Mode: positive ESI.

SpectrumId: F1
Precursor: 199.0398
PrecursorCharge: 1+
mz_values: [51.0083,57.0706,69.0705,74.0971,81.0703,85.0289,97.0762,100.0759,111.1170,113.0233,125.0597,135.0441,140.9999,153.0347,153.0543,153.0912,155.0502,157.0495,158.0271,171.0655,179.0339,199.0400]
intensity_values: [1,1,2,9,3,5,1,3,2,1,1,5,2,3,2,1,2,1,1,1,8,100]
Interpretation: Best ion formula, uncertain: C7H12NaO3S+. This ion alone may not settle the call. Observed at 2.3 min. CE 35.

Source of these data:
MS platform: Q Exactive
This injection: method: HILIC positive mode DDA; run type: blank
Project: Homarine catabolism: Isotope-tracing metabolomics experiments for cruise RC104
